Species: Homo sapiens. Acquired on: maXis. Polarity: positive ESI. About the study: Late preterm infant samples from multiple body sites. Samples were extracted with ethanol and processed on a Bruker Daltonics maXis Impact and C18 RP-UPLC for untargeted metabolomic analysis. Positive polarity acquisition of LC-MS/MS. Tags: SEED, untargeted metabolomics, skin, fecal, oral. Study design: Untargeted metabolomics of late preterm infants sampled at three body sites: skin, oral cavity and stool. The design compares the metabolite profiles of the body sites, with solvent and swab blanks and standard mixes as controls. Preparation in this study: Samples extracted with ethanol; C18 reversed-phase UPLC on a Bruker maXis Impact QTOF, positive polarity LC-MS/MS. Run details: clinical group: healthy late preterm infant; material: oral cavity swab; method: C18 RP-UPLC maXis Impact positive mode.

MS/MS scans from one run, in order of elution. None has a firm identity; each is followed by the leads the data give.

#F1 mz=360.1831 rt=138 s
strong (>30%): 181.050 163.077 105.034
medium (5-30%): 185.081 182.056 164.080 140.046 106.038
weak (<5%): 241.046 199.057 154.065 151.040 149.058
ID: [M+NH4]+ of C20H22O5; best candidate, uncertain: Di(propylene glycol) dibenzoate, CC(COCC(C)OC(=O)c1ccccc1)OC(=O)c1ccccc1. Class: Benzene and substituted derivatives. (p = 0.59).
Structure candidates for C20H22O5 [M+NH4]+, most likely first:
  Di(propylene glycol) dibenzoate, CC(COCC(C)OC(=O)c1ccccc1)OC(=O)c1ccccc1 (0.59)
  2-(2-benzoyloxypropoxy)propyl benzoate, CC(COC(=O)c1ccccc1)OCC(C)OC(=O)c1ccccc1 (0.14)
  2-(1-benzoyloxypropan-2-yloxy)propyl benzoate, CC(COC(=O)c1ccccc1)OC(C)COC(=O)c1ccccc1 (0.06)
  3-(3-benzoyloxypropoxy)propyl benzoate, O=C(OCCCOCCCOC(=O)c1ccccc1)c1ccccc1 (0.04)
  other (0.17)
Annotated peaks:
  185.081 = C9H13O4+
  181.050 = C9H9O4+
  163.077 = C10H11O2+
  151.040 = C8H7O3+
  105.034 = C7H5O+

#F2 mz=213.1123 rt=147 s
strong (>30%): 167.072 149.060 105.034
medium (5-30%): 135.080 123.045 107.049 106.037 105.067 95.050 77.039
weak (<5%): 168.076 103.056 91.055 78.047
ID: Likely formula C11H16O4 ([M+H]+, ion C11H17O4+). (p = 0.86).
Structure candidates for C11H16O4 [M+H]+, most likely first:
  4-(3-hydroxypropyl)-2,6-dimethoxyphenol, COc1cc(CCCO)cc(OC)c1O (0.11)
  2-[2-hydroxyethoxy(phenyl)methoxy]ethanol, OCCOC(OCCO)c1ccccc1 (0.04)
  other (0.85)
Annotated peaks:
  167.072 = C9H11O3+
  149.060 = C9H9O2+
  135.080 = C9H11O+
  123.045 = C7H7O2+
  107.049 = C7H7O+
  105.034 = C7H5O+
  95.050 = C6H7O+
  91.055 = C7H7+
  77.039 = C6H5+

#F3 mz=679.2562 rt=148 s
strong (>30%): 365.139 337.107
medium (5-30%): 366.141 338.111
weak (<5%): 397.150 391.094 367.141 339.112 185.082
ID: Ranked ion formulas (unconfirmed): C40H39O10+ (score 0.19, explains 97%).

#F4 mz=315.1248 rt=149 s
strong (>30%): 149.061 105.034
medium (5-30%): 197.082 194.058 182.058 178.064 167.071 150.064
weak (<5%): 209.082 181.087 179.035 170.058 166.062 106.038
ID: Likely Diethylene glycol dibenzoate, O=C(OCCOCCOC(=O)c1ccccc1)c1ccccc1 (C18H18O5, [M+H]+). Class: Benzene and substituted derivatives. (p = 0.86).
Structure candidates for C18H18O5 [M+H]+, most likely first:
  Diethylene glycol dibenzoate, O=C(OCCOCCOC(=O)c1ccccc1)c1ccccc1 (0.86)
  other (0.14)
Annotated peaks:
  197.082 = C10H13O4+
  167.071 = C9H11O3+ (piece *OCCOC(=O)c1ccccc1)
  149.061 = C9H9O2+ (piece *CCOC(=O)c1ccccc1)
  105.034 = C7H5O+ benzoyl

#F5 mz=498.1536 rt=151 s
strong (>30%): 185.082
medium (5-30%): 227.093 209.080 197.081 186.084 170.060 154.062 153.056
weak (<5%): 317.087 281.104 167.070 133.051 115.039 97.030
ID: Tentative composition C19H29N3NaO9S+. This ion alone may not settle the call. (p = 0.87).
Annotated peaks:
  227.093 = C11H15O5+
  185.082 = C9H13O4+
  153.056 = C8H9O3+
  133.051 = C5H9O4+
  115.039 = C5H7O3+
  97.030 = C5H5O2+

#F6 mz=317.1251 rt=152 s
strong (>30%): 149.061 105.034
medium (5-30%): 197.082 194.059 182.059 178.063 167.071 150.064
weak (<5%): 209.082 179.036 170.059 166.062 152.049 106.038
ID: Likely formula C14H20O8 ([M+H]+, ion C14H21O8+). (p = 0.82).
Annotated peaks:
  209.082 = C11H13O4+
  197.082 = C10H13O4+
  167.071 = C9H11O3+
  149.061 = C9H9O2+
  105.034 = C7H5O+

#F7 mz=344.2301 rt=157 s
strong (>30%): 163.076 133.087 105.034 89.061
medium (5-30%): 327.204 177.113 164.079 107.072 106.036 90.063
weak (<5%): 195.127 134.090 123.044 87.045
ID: Likely heptaethylene glycol, OCCOCCOCCOCCOCCOCCOCCO (C14H30O8, [M+NH4]+). Class: Organooxygen compounds. (p = 0.88).
Structure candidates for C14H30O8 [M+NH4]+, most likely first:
  heptaethylene glycol, OCCOCCOCCOCCOCCOCCOCCO (0.88)
  other (0.12)
Annotated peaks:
  327.204 = C14H31O8+
  177.113 = C8H17O4+ (piece *CCOCCOCCOCCO)
  163.076 = C10H11O2+
  133.087 = C6H13O3+ (piece *CCOCCOCCO)
  107.072 = C4H11O3+ (piece *OCCOCCO)
  105.034 = C7H5O+
  89.061 = C4H9O2+ (piece *CCOCCO)

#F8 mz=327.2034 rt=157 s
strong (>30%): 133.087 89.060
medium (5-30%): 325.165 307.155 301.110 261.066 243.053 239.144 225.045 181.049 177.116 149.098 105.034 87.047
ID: Likely formula C15H26N4O4 ([M+H]+, ion C15H27N4O4+). This scan alone may not settle the call. (p = 0.86).
Structure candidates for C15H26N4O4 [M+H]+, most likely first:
  CC=C(N)C(=O)N1CCCC1C(=O)NC(CCCCN)C(=O)O (in silico) (0.11)
  other (0.89)
Annotated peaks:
  149.098 = C10H13O+
  105.034 = C7H5O+

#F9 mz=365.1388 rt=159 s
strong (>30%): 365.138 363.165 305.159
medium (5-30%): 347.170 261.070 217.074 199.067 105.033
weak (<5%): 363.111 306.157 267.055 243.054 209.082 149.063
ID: Tentative composition C20H22NaO5+. This ion alone may not settle the call. Some main peaks are unassigned, so the spectrum may be mixed.

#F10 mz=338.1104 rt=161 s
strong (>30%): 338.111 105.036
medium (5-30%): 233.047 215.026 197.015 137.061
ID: [M+Na]+ of C18H18O5; best candidate, uncertain: Diethylene glycol dibenzoate, O=C(OCCOCCOC(=O)c1ccccc1)c1ccccc1. What was isolated is the M+1 isotope of that ion. (p = 0.64)

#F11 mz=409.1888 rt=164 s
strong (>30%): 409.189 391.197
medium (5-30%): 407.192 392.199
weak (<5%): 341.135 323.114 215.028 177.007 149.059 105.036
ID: Tentative composition C19H30NaO8+. This scan alone may not settle the call.

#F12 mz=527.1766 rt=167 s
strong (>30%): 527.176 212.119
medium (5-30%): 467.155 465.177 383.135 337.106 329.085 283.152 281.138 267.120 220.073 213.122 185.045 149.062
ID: Likely formula C22H32O13 ([M+Na]+, ion C22H32NaO13+). Class: Saccharolipids. This scan alone may not settle the call. (p = 0.91).
Structure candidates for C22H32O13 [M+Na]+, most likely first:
  COc1cc(CC(O)CO)ccc1OC1OC(COC(=O)CC(C)(O)CC(=O)O)C(O)C(O)C1O (in silico) (0.14)
  other (0.86)
Annotated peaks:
  527.176 = C22H32NaO13+ (precursor)
  467.155 = C20H28NaO11+
  465.177 = C21H30NaO10+
  337.106 = C20H17O5+
  149.062 = C9H9O2+

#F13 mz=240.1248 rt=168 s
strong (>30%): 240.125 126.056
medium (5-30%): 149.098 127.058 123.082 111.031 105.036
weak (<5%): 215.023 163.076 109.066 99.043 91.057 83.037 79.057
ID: Likely formula C12H17NO4 ([M+H]+, ion C12H18NO4+). (p = 0.73).
Annotated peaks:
  240.125 = C12H18NO4+ (precursor)
  163.076 = C10H11O2+
  149.098 = C10H13O+
  126.056 = C6H8NO2+
  123.082 = C8H11O+

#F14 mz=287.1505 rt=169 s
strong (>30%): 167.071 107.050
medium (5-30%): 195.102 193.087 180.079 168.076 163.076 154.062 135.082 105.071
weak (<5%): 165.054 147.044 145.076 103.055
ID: [M+H]+ of C14H22O6; best candidate, uncertain: COc1cc(CCCO)cc(OC)c1OC(CO)CO. Class: Benzene and substituted derivatives. (p = 0.64).
Structure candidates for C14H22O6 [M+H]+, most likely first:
  COc1cc(CCCO)cc(OC)c1OC(CO)CO (0.64)
  other (0.36)
Annotated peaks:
  195.102 = C11H15O3+
  193.087 = C11H13O3+
  167.071 = C9H11O3+
  135.082 = C9H11O+
  107.050 = C7H7O+
  105.071 = C8H9+
  103.055 = C8H7+

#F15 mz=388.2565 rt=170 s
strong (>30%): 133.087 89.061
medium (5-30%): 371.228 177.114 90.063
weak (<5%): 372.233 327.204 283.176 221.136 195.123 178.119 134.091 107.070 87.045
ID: Likely Octaethylene glycol, OCCOCCOCCOCCOCCOCCOCCOCCO (C16H34O9, [M+NH4]+). Class: Organooxygen compounds. (p = 0.89).
Structure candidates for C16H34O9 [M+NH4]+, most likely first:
  Octaethylene glycol, OCCOCCOCCOCCOCCOCCOCCOCCO (0.89)
  other (0.11)
Annotated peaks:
  371.228 = C16H35O9+
  177.114 = C8H17O4+ (piece *CCOCCOCCOCCO)
  133.087 = C6H13O3+ (piece *CCOCCOCCO)
  89.061 = C4H9O2+ (piece *CCOCCO)

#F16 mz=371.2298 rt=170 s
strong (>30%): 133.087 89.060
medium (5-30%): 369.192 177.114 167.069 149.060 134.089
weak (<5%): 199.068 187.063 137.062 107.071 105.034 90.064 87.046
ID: Likely Octaethylene glycol, OCCOCCOCCOCCOCCOCCOCCOCCO (C16H34O9, [M+H]+). Class: Organooxygen compounds. (p = 0.89).
Structure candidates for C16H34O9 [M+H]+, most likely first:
  Octaethylene glycol, OCCOCCOCCOCCOCCOCCOCCOCCO (0.89)
  other (0.11)
Annotated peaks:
  187.063 = C8H11O5+
  177.114 = C8H17O4+ (piece *CCOCCOCCOCCO)
  167.069 = C9H11O3+
  149.060 = C9H9O2+
  133.087 = C6H13O3+ (piece *CCOCCOCCO)
  107.071 = C4H11O3+ (piece *OCCOCCO)
  89.060 = C4H9O2+ (piece *CCOCCO)
  87.046 = C4H7O2+

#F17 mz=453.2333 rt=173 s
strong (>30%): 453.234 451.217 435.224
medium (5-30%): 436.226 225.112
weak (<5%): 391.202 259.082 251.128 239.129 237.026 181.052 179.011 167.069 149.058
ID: Likely formula C19H34N4O7 ([M+Na]+, ion C19H34N4NaO7+). This ion alone may not settle the call. (p = 0.90).
Annotated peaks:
  453.234 = C19H34N4NaO7+ (precursor)
  435.224 = C19H32N4NaO6+
  149.058 = C7H10NaO2+

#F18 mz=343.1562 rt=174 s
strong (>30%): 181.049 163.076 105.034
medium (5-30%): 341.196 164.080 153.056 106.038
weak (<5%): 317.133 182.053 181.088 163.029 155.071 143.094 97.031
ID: [M+H]+ of C20H22O5; best candidate, uncertain: Di(propylene glycol) dibenzoate, CC(COCC(C)OC(=O)c1ccccc1)OC(=O)c1ccccc1. Class: Benzene and substituted derivatives. (p = 0.58).
Structure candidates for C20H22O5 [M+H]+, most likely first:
  Di(propylene glycol) dibenzoate, CC(COCC(C)OC(=O)c1ccccc1)OC(=O)c1ccccc1 (0.58)
  2-(2-benzoyloxypropoxy)propyl benzoate, CC(COC(=O)c1ccccc1)OCC(C)OC(=O)c1ccccc1 (0.11)
  3-(3-benzoyloxypropoxy)propyl benzoate, O=C(OCCCOCCCOC(=O)c1ccccc1)c1ccccc1 (0.10)
  2-(1-benzoyloxypropan-2-yloxy)propyl benzoate, CC(COC(=O)c1ccccc1)OC(C)COC(=O)c1ccccc1 (0.09)
  other (0.12)
Annotated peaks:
  181.049 = C9H9O4+
  163.076 = C10H11O2+
  153.056 = C8H9O3+
  105.034 = C7H5O+

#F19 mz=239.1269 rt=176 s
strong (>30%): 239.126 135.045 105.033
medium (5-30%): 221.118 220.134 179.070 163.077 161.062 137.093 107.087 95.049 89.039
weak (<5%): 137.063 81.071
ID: Likely formula C13H18O4 ([M+H]+, ion C13H19O4+). This scan alone may not settle the call. (p = 0.74).
Structure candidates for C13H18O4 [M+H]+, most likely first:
  2-propan-2-yloxyethyl 4-methoxybenzoate, COc1ccc(C(=O)OCCOC(C)C)cc1 (0.20)
  2-propoxyethyl 4-methoxybenzoate, CCCOCCOC(=O)c1ccc(OC)cc1 (0.14)
  other (0.66)
Annotated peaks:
  239.126 = C13H19O4+ (precursor)
  221.118 = C13H17O3+
  179.070 = C10H11O3+
  163.077 = C10H11O2+
  161.062 = C10H9O2+
  135.045 = C8H7O2+
  107.087 = C8H11+
  105.033 = C7H5O+
  95.049 = C6H7O+
  89.039 = C7H5+
  81.071 = C6H9+

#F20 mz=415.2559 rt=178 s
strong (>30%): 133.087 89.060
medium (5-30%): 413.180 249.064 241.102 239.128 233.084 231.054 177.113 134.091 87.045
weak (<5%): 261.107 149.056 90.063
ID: Likely Nonaethylene glycol, OCCOCCOCCOCCOCCOCCOCCOCCOCCO (C18H38O10, [M+H]+). Class: Organooxygen compounds. (p = 0.76).
Structure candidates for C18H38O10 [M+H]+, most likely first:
  Nonaethylene glycol, OCCOCCOCCOCCOCCOCCOCCOCCOCCO (0.76)
  other (0.24)
Annotated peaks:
  177.113 = C8H17O4+ (piece *CCOCCOCCOCCO)
  133.087 = C6H13O3+ (piece *CCOCCOCCO)
  89.060 = C4H9O2+ (piece *CCOCCO)
  87.045 = C4H7O2+

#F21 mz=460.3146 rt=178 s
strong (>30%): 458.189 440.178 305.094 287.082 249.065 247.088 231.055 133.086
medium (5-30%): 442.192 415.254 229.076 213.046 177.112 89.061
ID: Tentative composition C20H46NO10+. This scan alone may not settle the call. Some main peaks are unassigned, so the spectrum may be mixed.

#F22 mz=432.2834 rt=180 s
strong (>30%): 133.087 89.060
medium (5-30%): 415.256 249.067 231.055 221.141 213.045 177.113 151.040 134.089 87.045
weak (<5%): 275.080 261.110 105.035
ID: Likely Nonaethylene glycol, OCCOCCOCCOCCOCCOCCOCCOCCOCCO (C18H38O10, [M+NH4]+). Class: Organooxygen compounds. (p = 0.87).
Structure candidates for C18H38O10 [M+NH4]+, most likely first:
  Nonaethylene glycol, OCCOCCOCCOCCOCCOCCOCCOCCOCCO (0.87)
  other (0.13)
Annotated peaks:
  415.256 = C18H39O10+
  221.141 = C10H21O5+ (piece *CCOCCOCCOCCOCCO)
  177.113 = C8H17O4+ (piece *CCOCCOCCOCCO)
  151.040 = C8H7O3+
  133.087 = C6H13O3+ (piece *CCOCCOCCO)
  105.035 = C7H5O+
  89.060 = C4H9O2+ (piece *CCOCCO)
  87.045 = C4H7O2+

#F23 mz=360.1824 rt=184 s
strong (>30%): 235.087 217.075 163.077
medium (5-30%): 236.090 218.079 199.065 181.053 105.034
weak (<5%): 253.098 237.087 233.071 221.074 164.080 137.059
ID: Tentative composition C20H26NO5+. Class: Benzene and substituted derivatives. (p = 0.77).
Annotated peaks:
  163.077 = C10H11O2+
  105.034 = C7H5O+

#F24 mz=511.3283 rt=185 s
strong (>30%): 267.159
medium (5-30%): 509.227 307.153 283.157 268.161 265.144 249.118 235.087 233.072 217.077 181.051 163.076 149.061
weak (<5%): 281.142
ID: Ion formula C26H48NaO8+; adduct and structure open. This scan alone may not settle the call. (p = 0.96).
Annotated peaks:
  307.153 = C15H24NaO5+
  283.157 = C15H23O5+
  281.142 = C15H21O5+
  181.051 = C9H9O4+
  149.061 = C9H9O2+

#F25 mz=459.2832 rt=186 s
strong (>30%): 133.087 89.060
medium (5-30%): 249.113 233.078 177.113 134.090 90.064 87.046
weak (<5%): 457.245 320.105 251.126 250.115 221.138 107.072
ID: Likely decaethylene glycol, OCCOCCOCCOCCOCCOCCOCCOCCOCCOCCO (C20H42O11, [M+H]+). Class: Organooxygen compounds. (p = 0.88).
Structure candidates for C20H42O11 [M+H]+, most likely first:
  decaethylene glycol, OCCOCCOCCOCCOCCOCCOCCOCCOCCOCCO (0.88)
  other (0.12)
Annotated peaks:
  249.113 = C14H17O4+
  221.138 = C10H21O5+ (piece *CCOCCOCCOCCOCCO)
  177.113 = C8H17O4+ (piece *CCOCCOCCOCCO)
  133.087 = C6H13O3+ (piece *CCOCCOCCO)
  107.072 = C4H11O3+ (piece *OCCOCCO)
  89.060 = C4H9O2+ (piece *CCOCCO)
  87.046 = C4H7O2+

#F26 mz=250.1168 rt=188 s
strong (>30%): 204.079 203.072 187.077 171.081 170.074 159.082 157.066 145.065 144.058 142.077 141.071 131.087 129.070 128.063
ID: Ion formula C14H17O4+; adduct and structure open. What was isolated is the M+1 isotope of that ion. (p = 0.98)

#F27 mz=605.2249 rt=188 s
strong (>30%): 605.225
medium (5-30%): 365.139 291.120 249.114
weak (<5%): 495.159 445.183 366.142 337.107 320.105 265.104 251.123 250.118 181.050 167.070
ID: Likely formula C28H38O13 ([M+Na]+, ion C28H38NaO13+). This scan alone may not settle the call. (p = 0.87).
Annotated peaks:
  605.225 = C28H38NaO13+ (precursor)
  365.139 = C20H22NaO5+
  337.107 = C18H18NaO5+
  249.114 = C14H17O4+

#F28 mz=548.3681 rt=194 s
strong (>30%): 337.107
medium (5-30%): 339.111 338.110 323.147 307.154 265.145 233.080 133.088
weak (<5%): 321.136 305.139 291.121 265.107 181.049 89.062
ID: Ion formula C24H54NO12+; adduct and structure open. This scan alone may not settle the call. Some main peaks are unassigned, so the spectrum may be mixed.

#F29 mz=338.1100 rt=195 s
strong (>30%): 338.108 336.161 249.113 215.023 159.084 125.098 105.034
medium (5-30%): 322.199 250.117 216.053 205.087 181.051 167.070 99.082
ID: [M+Na]+ of C18H18O5; best candidate, uncertain: Diethylene glycol dibenzoate, O=C(OCCOCCOC(=O)c1ccccc1)c1ccccc1. What was isolated is the M+1 isotope of that ion. (p = 0.59)
